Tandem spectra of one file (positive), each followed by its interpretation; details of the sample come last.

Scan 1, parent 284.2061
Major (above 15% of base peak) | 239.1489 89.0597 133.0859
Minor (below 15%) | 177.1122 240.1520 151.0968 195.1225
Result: Tentatively 3,6,9,12,15-Pentaoxaheptadecan-1-ol, CCOCCOCCOCCOCCOCCO (C12H26O6, [M+NH4]+). Likely class: Organooxygen compounds. Confidence 0.55. It comes off at 0.7 min.
Structure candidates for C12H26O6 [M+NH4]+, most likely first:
  0.55 3,6,9,12,15-Pentaoxaheptadecan-1-ol, CCOCCOCCOCCOCCOCCO
  0.45 other
Annotated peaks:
  89.0597 C4H9O2+
  133.0859 C6H13O3+
  151.0968 C6H15O4+
  195.1225 C8H19O5+
  239.1489 C10H23O6+

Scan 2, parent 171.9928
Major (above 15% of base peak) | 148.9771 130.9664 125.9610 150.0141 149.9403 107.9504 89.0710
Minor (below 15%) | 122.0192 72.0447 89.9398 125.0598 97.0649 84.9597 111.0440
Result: Reads as inorganic or metal-containing ion. Confidence 0.80. It comes off at 0.7 min.

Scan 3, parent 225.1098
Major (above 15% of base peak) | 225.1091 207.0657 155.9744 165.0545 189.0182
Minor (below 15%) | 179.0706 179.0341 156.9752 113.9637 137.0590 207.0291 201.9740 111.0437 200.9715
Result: Tentative composition C10H18NaO4+. The call may need more than this one scan. Much of the strong signal is not assigned to this ion. It comes off at 0.8 min.

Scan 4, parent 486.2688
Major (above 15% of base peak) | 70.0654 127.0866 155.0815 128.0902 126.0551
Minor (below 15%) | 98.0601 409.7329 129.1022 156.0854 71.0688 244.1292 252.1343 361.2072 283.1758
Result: Tentative composition C25H36N5O5+. This ion alone may not settle the call. Confidence 0.71. It comes off at 0.8 min.
Annotated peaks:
  70.0654 C4H8N+
  98.0601 C5H8NO+
  126.0551 C6H8NO2+
  127.0866 C6H11N2O+
  129.1022 C6H13N2O+
  155.0815 C7H11N2O2+
  244.1292 C10H18N3O4+
  252.1343 C12H18N3O3+
  283.1758 C13H23N4O3+

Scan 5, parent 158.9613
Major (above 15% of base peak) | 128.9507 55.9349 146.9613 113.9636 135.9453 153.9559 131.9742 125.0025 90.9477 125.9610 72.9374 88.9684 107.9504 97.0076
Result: Reads as inorganic or metal-containing ion. Confidence 0.80. It comes off at 0.6 min.

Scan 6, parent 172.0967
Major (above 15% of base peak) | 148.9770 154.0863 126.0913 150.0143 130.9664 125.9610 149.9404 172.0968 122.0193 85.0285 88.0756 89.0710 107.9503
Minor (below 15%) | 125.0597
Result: Likely formula C8H13NO3 ([M+H]+, ion C8H14NO3+). It comes off at 1.0 min.

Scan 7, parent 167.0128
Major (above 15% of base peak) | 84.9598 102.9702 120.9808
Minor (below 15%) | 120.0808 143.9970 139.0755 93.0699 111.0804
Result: Likely calcium adduct ion: CaC5H7N2O2+. This scan alone may not settle the call. Confidence 0.84. It comes off at 0.6 min.

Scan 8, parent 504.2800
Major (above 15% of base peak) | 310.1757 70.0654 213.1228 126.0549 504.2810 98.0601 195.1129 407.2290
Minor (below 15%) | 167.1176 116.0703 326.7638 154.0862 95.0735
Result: [M+H]+ of C25H37N5O6; a weak lead is O=C(O)C1CCCN1C(=O)C1CCCN1C(=O)C1CCCN1C(=O)C1CCCN1C(=O)C1CCCN1 or something close to it. Confidence 0.58. It comes off at 0.8 min.
Structure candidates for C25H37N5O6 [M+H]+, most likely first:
  0.58 O=C(O)C1CCCN1C(=O)C1CCCN1C(=O)C1CCCN1C(=O)C1CCCN1C(=O)C1CCCN1
  0.42 other
Annotated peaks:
  70.0654 C4H8N+
  98.0601 C5H8NO+
  116.0703 C5H10NO2+
  126.0549 C6H8NO2+
  154.0862 C8H12NO2+
  167.1176 C9H15N2O+
  195.1129 C10H15N2O2+
  213.1228 C10H17N2O3+
  310.1757 C15H24N3O4+
  407.2290 C20H31N4O5+
  504.2810 precursor

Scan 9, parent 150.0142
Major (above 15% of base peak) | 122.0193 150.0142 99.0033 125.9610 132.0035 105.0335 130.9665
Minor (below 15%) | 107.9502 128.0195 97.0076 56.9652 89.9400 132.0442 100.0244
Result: Losses from the precursor: H2O to 132.0035, CO to 122.0193. No confident formula. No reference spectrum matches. It comes off at 0.9 min.

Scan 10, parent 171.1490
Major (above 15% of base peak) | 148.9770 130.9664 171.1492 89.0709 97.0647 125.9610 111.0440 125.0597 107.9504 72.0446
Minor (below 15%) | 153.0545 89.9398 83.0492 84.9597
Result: Tentative composition C9H19N2O+. Much of the strong signal is not assigned to this ion. It comes off at 0.7 min.

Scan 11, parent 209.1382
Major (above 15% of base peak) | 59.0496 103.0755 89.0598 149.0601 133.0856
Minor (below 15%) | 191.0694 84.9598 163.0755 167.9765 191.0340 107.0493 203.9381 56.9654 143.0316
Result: Likely COCCOCCOCCOCCO (C9H20O5, [M+H]+). Likely class: Organooxygen compounds. Confidence 0.80. It comes off at 1.0 min.
Structure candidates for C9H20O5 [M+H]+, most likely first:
  0.80 COCCOCCOCCOCCO
  0.20 other
Annotated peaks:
  59.0496 C3H7O+
  89.0598 C4H9O2+
  103.0755 C5H11O2+
  107.0493 C7H7O+
  133.0856 C6H13O3+

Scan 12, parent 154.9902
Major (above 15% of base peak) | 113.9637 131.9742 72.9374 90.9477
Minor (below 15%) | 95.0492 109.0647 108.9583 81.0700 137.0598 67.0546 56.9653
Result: Reads as inorganic or metal-containing ion. Confidence 0.80. It comes off at 0.9 min.

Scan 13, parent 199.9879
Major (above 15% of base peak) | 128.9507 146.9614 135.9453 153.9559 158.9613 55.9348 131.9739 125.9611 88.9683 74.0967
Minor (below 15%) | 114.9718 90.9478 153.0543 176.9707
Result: Reads as inorganic or metal-containing ion. Confidence 0.80. It comes off at 0.7 min.

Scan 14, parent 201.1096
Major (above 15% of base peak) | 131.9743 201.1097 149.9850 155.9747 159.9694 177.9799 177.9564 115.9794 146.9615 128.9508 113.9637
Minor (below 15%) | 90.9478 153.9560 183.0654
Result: Reads as inorganic or metal-containing ion. Confidence 0.80. It comes off at 1.0 min.

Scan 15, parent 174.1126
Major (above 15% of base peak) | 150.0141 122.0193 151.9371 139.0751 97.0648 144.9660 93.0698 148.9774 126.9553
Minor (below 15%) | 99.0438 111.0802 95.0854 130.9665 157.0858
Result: Likely formula C8H12O3 ([M+NH4]+, ion C8H16NO3+). Much of the strong signal is not assigned to this ion. It comes off at 0.9 min.

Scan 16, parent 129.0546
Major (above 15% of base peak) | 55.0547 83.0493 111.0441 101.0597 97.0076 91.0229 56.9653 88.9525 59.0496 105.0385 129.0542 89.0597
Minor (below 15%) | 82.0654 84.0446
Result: Losses from the precursor: H2O to 111.0441, CO to 101.0597, CH2O2 to 83.0493, C2H2O3 to 55.0547. Low-mass fragments fit 89.0597 C4H9O2+, 84.0446 C4H6NO+, 83.0493 C5H7O+, 59.0496 C3H7O+, 55.0547 C4H7+. No confident formula. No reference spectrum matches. It comes off at 0.7 min.

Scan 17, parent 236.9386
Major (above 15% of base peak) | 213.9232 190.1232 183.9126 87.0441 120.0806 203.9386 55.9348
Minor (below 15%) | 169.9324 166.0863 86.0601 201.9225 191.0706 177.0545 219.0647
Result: Reads as inorganic or metal-containing ion. Confidence 0.80. It comes off at 0.9 min.

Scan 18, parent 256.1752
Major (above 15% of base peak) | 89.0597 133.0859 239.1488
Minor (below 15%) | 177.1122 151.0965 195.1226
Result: Likely pentaethylene glycol, OCCOCCOCCOCCOCCO or a close isomer (C10H22O6, [M+NH4]+). Likely class: Organooxygen compounds. Confidence 0.75. It comes off at 0.7 min.
Structure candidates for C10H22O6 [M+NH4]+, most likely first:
  0.46 pentaethylene glycol, OCCOCCOCCOCCOCCO
  0.54 other
Annotated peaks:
  89.0597 C4H9O2+
  133.0859 C6H13O3+
  151.0965 C6H15O4+
  177.1122 C8H17O4+
  195.1226 C8H19O5+
  239.1488 C10H23O6+

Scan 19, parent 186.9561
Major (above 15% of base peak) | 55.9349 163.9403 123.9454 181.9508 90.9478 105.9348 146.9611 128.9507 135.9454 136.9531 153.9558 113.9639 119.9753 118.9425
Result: Reads as inorganic or metal-containing ion. Confidence 0.80. It comes off at 0.8 min.

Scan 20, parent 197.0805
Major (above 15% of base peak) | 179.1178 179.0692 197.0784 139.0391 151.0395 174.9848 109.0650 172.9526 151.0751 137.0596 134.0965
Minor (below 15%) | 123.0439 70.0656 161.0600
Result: Losses from the precursor: H2O to 179.0692, CH2O2 to 151.0751, C2H6O to 151.0395, C2H4O2 to 137.0596. Low-mass fragments fit 139.0391 C7H7O3+, 134.0965 C9H12N+, 109.0650 C7H9O+. No confident formula. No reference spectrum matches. It comes off at 0.8 min.

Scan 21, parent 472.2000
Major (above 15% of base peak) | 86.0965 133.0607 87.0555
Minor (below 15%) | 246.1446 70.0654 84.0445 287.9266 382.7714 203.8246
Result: Tentative composition C19H30N5O9+. Confidence 0.61. It comes off at 0.9 min.
Structure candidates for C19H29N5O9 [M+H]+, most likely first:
  0.15 CC(C)CC(NC(=O)C(CC(=O)O)NC(=O)C1CCC(=O)N1)C(=O)NC(CC(N)=O)C(=O)O (in silico)
  0.85 other
Annotated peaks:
  70.0654 C4H8N+
  84.0445 C4H6NO+
  86.0965 C5H12N+
  87.0555 C3H7N2O+
  133.0607 C4H9N2O3+
  246.1446 C10H20N3O4+

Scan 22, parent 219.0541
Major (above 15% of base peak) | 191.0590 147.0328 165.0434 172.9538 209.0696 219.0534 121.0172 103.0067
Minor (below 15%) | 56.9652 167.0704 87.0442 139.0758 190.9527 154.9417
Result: Likely calcium adduct ion: CaC8H14NO2Na+. Confidence 0.56. It comes off at 0.7 min.

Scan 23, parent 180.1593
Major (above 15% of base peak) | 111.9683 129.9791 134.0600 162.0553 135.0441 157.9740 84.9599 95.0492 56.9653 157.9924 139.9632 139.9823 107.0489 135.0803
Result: Reads as inorganic or metal-containing ion. This scan alone may not settle the call. Confidence 0.78. It comes off at 0.7 min.

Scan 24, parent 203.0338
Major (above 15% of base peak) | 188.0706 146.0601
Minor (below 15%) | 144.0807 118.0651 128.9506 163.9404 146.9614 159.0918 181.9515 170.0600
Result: No confident formula. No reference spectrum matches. It comes off at 0.9 min.

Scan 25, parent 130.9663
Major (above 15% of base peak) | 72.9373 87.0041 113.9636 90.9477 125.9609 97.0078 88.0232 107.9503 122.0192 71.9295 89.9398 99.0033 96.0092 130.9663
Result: Likely iron adduct ion: FeC2H5NO2+. Confidence 0.97. It comes off at 0.8 min.

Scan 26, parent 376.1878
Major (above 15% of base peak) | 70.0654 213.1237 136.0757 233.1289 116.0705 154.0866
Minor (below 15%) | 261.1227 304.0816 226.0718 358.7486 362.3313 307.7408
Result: Likely Tyr-Pro-Pro, NC(Cc1ccc(O)cc1)C(=O)N1CCCC1C(=O)N1CCCC1C(=O)O or a close isomer (C19H25N3O5, [M+H]+). Likely class: Polypeptides. Confidence 0.73. It comes off at 0.8 min.
Structure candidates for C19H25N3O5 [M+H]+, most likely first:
  0.73 Tyr-Pro-Pro, NC(Cc1ccc(O)cc1)C(=O)N1CCCC1C(=O)N1CCCC1C(=O)O
  0.27 other
Annotated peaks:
  70.0654 C4H8N+
  116.0705 C5H10NO2+
  136.0757 C8H10NO+
  154.0866 C8H12NO2+
  213.1237 C10H17N2O3+
  226.0718 C10H12NO5+
  233.1289 C13H17N2O2+
  261.1227 C14H17N2O3+

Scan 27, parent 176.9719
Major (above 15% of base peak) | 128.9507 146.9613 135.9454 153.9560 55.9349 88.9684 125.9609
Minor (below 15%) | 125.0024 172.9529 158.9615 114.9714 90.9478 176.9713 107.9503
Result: Reads as inorganic or metal-containing ion. Confidence 0.80. It comes off at 0.6 min.

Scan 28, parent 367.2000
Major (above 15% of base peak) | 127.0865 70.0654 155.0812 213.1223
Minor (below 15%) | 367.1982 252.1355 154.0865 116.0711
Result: [M+H]+ of C17H26N4O5; a weak lead is NCC(=O)N1CCCC1C(=O)N1CCCC1C(=O)N1CCCC1C(=O)O or something close to it. Likely class: Polypeptides. Confidence 0.65. It comes off at 0.9 min.
Structure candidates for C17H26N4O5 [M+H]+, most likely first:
  0.65 NCC(=O)N1CCCC1C(=O)N1CCCC1C(=O)N1CCCC1C(=O)O
  0.35 other
Annotated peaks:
  70.0654 C4H8N+
  116.0711 C5H10NO2+
  127.0865 C6H11N2O+
  154.0865 C8H12NO2+
  155.0812 C7H11N2O2+
  213.1223 C10H17N2O3+
  367.1982 precursor

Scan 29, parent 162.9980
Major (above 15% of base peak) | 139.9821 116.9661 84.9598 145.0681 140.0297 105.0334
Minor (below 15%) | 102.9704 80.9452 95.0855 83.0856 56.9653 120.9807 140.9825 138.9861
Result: Reads as inorganic or metal-containing ion. This scan alone may not settle the call. Confidence 0.78. It comes off at 0.8 min.

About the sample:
Organism: Homo sapiens
Instrument: Q Exactive
Preparation in this study: C18 reversed-phase UHPLC, positive mode, Thermo Q-Exactive; 5 µL injection.
Method: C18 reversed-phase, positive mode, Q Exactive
Time: 10:00
Study: SEED - - part 1 Jan 2018
MassIVE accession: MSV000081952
